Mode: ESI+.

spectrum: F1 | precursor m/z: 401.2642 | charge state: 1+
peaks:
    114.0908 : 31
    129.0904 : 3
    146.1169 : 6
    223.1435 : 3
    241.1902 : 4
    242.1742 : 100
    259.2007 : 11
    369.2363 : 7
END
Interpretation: Tentatively COC(=O)CCCCCNC(=O)CCCCC(=O)NCCCCCC(=O)OC or a related isomer (C20H36N2O6, [M+H]+). Estimated probability 0.52. Retention time: 5.6 min.
Peak formulas, by exact mass: 369.2363 C19H33N2O5+ (loss of CH4O) | 259.2007 C13H27N2O3+ | 242.1742 C13H24NO3+ | 241.1902 C13H25N2O2+ | 146.1169 C7H16NO2+ | 114.0908 C6H12NO+

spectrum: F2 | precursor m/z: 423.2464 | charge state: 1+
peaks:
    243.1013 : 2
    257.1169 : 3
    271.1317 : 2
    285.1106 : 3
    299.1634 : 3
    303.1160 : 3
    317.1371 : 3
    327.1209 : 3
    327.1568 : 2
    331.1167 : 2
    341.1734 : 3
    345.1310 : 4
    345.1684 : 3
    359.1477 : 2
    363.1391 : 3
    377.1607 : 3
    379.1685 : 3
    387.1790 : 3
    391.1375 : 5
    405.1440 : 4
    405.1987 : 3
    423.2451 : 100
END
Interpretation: Composition C20H36N2NaO6+; not identified further. Another ion of the same compound would help confirm this. Retention time: 5.6 min.

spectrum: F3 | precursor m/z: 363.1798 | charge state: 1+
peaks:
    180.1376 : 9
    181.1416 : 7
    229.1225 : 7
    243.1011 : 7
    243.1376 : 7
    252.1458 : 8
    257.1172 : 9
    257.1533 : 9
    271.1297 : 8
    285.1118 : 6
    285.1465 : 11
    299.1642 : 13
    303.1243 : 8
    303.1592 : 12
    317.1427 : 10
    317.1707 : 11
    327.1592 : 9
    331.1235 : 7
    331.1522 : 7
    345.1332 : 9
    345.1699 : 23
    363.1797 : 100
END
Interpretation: Composition C20H27O6+; not identified further. Retention time: 5.8 min.

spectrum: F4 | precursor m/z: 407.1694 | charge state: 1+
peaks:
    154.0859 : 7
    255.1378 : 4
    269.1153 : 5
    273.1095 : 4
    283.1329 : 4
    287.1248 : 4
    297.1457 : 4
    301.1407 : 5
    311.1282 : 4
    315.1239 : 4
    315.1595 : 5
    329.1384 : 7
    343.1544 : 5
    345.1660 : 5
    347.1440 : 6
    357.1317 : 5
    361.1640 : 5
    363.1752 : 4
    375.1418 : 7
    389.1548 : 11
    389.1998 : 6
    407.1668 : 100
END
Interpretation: Composition C21H27O8+; not identified further. Retention time: 5.8 min.

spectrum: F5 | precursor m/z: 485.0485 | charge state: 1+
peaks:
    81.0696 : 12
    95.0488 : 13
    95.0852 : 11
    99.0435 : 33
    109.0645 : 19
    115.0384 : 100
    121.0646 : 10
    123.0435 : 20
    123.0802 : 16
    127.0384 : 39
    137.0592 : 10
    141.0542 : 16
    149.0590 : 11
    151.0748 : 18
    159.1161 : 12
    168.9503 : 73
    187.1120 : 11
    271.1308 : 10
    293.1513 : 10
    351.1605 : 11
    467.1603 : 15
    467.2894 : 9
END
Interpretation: Low-mass fragments fit 159.1161 C12H15+, 151.0748 C9H11O2+, 141.0542 C7H9O3+, 137.0592 C8H9O2+, 127.0384 C6H7O3+, 123.0802 C8H11O+, 123.0435 C7H7O2+, 121.0646 C8H9O+, 115.0384 C5H7O3+, 109.0645 C7H9O+, 99.0435 C5H7O2+, 95.0852 C7H11+, 95.0488 C6H7O+, 81.0696 C6H9+. Retention time: 5.9 min.

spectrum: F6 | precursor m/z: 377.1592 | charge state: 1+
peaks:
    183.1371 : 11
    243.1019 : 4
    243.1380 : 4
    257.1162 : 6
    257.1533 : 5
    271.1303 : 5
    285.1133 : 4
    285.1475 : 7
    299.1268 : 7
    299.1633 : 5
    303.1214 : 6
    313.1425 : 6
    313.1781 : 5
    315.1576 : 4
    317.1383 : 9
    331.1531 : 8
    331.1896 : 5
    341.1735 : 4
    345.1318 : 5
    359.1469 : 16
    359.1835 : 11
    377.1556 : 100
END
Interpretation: Likely formula C20H24O7 ([M+H]+, ion C20H25O7+). Estimated probability 0.79. Retention time: 6.0 min.
Peak formulas, by exact mass: 377.1556 C20H25O7+ (precursor) | 359.1469 C20H23O6+ (loss of H2O) | 345.1318 C19H21O6+ (loss of CH4O) | 331.1531 C19H23O5+ (loss of CH2O2) | 315.1576 C19H23O4+ (loss of CH2O3) | 313.1425 C19H21O4+ (loss of CH2O2 + H2O) | 303.1214 C17H19O5+ (loss of C3H6O2) | 299.1633 C19H23O3+ (loss of CH2O4) | 299.1268 C18H19O4+ (loss of C2H6O3) | 285.1475 C18H21O3+ (loss of C2H4O4) | 257.1533 C17H21O2+ | 257.1162 C16H17O3+ | 183.1371 C11H19O2+

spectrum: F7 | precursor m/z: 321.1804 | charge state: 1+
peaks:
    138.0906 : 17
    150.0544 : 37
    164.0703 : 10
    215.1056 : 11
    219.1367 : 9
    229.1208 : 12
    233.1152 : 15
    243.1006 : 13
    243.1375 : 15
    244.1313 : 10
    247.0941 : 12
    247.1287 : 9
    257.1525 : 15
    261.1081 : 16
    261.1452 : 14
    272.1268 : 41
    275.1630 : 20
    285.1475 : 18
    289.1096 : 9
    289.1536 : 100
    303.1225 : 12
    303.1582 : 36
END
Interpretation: Best ion formula, uncertain: C17H25N2O4+. Estimated probability 0.59. Retention time: 6.0 min.
Peak formulas, by exact mass: 289.1536 C16H21N2O3+ (loss of CH4O) | 272.1268 C16H18NO3+ (loss of CH7NO) | 244.1313 C15H18NO2+ (loss of C2H7NO2) | 243.1375 C16H19O2+ (loss of CH6N2O2) | 243.1006 C15H15O3+ (loss of C2H10N2O) | 233.1152 C14H17O3+ (loss of C3H8N2O) | 229.1208 C15H17O2+ (loss of C2H8N2O2) | 219.1367 C14H19O2+ | 215.1056 C14H15O2+ | 164.0703 C9H10NO2+ | 150.0544 C8H8NO2+ | 138.0906 C8H12NO+

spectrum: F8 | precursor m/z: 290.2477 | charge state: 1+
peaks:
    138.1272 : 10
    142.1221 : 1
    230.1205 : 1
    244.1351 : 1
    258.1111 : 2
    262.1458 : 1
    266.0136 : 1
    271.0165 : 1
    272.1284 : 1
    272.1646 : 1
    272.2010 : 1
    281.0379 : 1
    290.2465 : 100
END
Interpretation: Composition C19H32NO+; not identified further. This scan alone may not settle the call. Estimated probability 0.96. Retention time: 6.0 min.
Peak formulas, by exact mass: 290.2465 C19H32NO+ (precursor) | 142.1221 C8H16NO+ | 138.1272 C9H16N+

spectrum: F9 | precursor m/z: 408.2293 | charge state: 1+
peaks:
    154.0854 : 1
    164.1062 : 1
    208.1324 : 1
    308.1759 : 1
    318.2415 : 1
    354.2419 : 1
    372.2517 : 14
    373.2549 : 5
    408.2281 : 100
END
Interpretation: Neutral losses: HCl to 372.2517. Low-mass fragments fit 164.1062 C10H14NO+, 154.0854 C8H12NO2+. Retention time: 6.0 min.

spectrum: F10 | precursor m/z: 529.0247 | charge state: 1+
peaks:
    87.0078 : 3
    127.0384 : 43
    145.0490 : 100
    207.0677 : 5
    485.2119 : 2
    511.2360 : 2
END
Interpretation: Low-mass fragments fit 145.0490 C6H9O4+, 127.0384 C6H7O3+. Retention time: 6.1 min.

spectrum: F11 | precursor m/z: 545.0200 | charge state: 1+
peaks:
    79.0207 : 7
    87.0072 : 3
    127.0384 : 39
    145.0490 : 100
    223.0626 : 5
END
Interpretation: Tentative formulas, best first: C13H22O19PS+ (81% of fragment height). Assuming C13H22O19PS+: assigned ions: 223.0626 C8H15O5S+, 145.0490 C6H9O4+, 127.0384 C6H7O3+, 79.0207 C2H7OS+. Retention time: 6.1 min.

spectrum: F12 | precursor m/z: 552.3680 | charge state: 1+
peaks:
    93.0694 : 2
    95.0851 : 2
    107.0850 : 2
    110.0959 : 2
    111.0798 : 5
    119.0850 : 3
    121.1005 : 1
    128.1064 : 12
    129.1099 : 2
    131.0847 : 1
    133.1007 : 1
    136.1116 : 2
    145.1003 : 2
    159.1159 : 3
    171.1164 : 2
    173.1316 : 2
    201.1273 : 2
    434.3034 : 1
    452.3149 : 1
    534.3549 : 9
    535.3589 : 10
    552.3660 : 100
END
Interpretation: Neutral losses: H2O to 534.3549. Low-mass fragments fit 173.1316 C13H17+, 171.1164 C13H15+, 159.1159 C12H15+, 145.1003 C11H13+, 136.1116 C9H14N+, 133.1007 C10H13+, 131.0847 C10H11+, 128.1064 C7H14NO+, 121.1005 C9H13+, 119.0850 C9H11+, 111.0798 C7H11O+, 110.0959 C7H12N+, 107.0850 C8H11+, 95.0851 C7H11+, 93.0694 C7H9+. Retention time: 6.1 min.

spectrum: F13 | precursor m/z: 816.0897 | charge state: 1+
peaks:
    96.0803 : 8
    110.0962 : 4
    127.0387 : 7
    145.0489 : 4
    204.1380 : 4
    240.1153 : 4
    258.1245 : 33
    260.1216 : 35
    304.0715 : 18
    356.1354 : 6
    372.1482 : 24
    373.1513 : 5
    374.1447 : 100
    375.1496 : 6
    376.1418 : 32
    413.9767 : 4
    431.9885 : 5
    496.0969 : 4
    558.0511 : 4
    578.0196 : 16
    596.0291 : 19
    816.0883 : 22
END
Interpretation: Low-mass fragments fit 127.0387 C6H7O3+, 96.0803 C6H10N+. Retention time: 6.2 min.

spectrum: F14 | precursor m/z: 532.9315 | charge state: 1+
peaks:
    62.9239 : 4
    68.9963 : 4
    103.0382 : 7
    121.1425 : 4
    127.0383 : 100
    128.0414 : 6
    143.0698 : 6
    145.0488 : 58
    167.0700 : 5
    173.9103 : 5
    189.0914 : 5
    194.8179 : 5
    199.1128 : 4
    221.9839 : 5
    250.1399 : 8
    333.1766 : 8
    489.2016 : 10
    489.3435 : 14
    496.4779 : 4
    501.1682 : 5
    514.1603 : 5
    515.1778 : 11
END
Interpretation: Low-mass fragments fit 167.0700 C9H11O3+, 145.0488 C6H9O4+, 143.0698 C7H11O3+, 127.0383 C6H7O3+, 103.0382 C4H7O3+. Retention time: 6.3 min.

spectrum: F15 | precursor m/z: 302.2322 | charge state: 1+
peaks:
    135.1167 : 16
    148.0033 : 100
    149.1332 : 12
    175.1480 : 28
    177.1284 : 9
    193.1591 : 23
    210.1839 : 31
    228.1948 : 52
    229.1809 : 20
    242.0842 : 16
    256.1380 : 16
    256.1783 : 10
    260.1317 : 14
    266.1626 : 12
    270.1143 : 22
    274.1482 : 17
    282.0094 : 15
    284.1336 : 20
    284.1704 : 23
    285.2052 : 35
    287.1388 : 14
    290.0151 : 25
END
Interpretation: Best ion formula, uncertain: C16H32NO4+. Retention time: 6.5 min.

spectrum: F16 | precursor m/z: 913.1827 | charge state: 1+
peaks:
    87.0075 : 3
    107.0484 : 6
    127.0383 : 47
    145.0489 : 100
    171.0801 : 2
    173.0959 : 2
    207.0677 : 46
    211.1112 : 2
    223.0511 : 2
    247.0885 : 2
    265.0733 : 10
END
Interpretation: Low-mass fragments fit 145.0489 C6H9O4+, 127.0383 C6H7O3+, 107.0484 C7H7O+. Retention time: 6.7 min.

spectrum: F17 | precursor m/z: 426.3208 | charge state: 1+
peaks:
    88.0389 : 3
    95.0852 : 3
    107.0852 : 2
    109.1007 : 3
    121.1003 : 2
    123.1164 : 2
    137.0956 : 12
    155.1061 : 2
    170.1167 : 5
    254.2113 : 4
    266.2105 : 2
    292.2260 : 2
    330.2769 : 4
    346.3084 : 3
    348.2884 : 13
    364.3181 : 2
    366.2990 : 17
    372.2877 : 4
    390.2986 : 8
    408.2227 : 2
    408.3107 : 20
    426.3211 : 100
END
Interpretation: Likely formula C24H43NO5 ([M+H]+, ion C24H44NO5+). Estimated probability 0.74. Retention time: 6.7 min.
Peak formulas, by exact mass: 426.3211 C24H44NO5+ (precursor) | 390.2986 C24H40NO3+ (loss of 2 H2O) | 372.2877 C24H38NO2+ (loss of 3 H2O) | 366.2990 C22H40NO3+ (loss of C2H4O2) | 364.3181 C23H42NO2+ (loss of CH2O3) | 348.2884 C22H38NO2+ (loss of C2H6O3) | 346.3084 C23H40NO+ (loss of CH4O4) | 330.2769 C22H36NO+ (loss of C2H8O4) | 292.2260 C18H30NO2+ | 266.2105 C16H28NO2+ | 170.1167 C9H16NO2+ | 155.1061 C9H15O2+ | 137.0956 C9H13O+ | 123.1164 C9H15+ | 121.1003 C9H13+ | 109.1007 C8H13+ | 107.0852 C8H11+ | 95.0852 C7H11+ | 88.0389 C3H6NO2+

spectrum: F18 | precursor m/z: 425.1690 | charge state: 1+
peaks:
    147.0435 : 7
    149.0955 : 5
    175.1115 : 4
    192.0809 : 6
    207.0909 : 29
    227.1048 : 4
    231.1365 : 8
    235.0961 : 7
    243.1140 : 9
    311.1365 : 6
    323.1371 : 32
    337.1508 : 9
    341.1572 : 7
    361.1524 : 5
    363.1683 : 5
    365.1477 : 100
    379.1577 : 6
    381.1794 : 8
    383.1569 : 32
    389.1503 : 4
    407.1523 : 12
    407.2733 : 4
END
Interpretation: Neutral losses: C2H2O to 383.1569, C2H4O2 to 365.1477. Retention time: 6.8 min.

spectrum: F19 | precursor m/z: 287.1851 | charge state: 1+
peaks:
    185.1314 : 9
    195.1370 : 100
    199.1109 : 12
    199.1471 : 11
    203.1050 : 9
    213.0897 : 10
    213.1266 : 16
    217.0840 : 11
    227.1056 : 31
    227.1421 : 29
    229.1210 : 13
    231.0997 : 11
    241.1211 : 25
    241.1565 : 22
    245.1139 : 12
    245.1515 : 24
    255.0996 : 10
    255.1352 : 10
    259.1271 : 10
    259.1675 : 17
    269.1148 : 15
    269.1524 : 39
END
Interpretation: Composition C15H27O5+; not identified further. This scan alone may not settle the call. Retention time: 6.9 min.

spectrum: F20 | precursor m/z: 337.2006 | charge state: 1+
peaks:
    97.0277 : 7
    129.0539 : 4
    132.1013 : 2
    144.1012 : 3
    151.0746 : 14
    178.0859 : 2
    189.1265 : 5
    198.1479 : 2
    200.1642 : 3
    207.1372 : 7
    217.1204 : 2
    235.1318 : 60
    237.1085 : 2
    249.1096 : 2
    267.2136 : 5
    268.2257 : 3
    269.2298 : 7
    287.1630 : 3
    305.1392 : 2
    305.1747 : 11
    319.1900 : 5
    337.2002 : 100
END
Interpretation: Likely formula C19H28O5 ([M+H]+, ion C19H29O5+). Estimated probability 0.79. Retention time: 7.0 min.
Peak formulas, by exact mass: 337.2002 C19H29O5+ (precursor) | 287.1630 C18H23O3+ (loss of CH6O2) | 235.1318 C14H19O3+ | 207.1372 C13H19O2+ | 189.1265 C13H17O+ | 151.0746 C9H11O2+ | 129.0539 C6H9O3+ | 97.0277 C5H5O2+

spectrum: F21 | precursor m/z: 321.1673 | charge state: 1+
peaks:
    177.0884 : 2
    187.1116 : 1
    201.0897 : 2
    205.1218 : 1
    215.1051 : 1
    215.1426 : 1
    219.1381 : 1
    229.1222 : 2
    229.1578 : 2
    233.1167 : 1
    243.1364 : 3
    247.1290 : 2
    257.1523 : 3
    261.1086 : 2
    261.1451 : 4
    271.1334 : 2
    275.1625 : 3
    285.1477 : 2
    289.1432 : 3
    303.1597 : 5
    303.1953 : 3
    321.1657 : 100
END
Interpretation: Best ion formula, uncertain: C16H26NaO5+. This scan alone may not settle the call. Estimated probability 0.69. Retention time: 7.0 min.
Peak formulas, by exact mass: 321.1657 C16H26NaO5+ (precursor) | 261.1451 C14H22NaO3+ (loss of C2H4O2) | 261.1086 C13H18NaO4+ (loss of C3H8O) | 247.1290 C13H20NaO3+ (loss of C3H6O2) | 243.1364 C16H19O2+ (loss of H7NaO3) | 233.1167 C14H17O3+ (loss of C2H9NaO2) | 229.1578 C16H21O+ (loss of H5NaO4) | 229.1222 C15H17O2+ (loss of CH9NaO3) | 215.1426 C15H19O+ | 215.1051 C14H15O2+ | 205.1218 C13H17O2+ | 201.0897 C13H13O2+ | 187.1116 C13H15O+ | 177.0884 C9H14NaO2+

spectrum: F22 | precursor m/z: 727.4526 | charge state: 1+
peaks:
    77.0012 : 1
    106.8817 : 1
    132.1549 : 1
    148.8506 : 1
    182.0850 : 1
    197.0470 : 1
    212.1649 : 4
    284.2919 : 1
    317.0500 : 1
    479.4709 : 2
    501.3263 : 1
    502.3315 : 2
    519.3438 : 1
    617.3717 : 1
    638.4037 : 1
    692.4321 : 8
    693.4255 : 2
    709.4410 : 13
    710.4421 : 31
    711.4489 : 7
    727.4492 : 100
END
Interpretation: Best ion formula, uncertain: C41H63N2O9+. This scan alone may not settle the call. Retention time: 7.3 min.

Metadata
Source given for the study: environmental samples
Mass spectrometer: LTQ Orbitrap Elite
Study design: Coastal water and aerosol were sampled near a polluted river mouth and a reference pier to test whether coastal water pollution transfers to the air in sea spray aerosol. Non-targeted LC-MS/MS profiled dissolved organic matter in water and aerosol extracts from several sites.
Setting: pier ocean water
Material: seawater or river water
Latitude and longitude as deposited: 32.58 N, 117.14 W
Extract: PPL solid-phase extraction
Site: Imperial Beach
Method: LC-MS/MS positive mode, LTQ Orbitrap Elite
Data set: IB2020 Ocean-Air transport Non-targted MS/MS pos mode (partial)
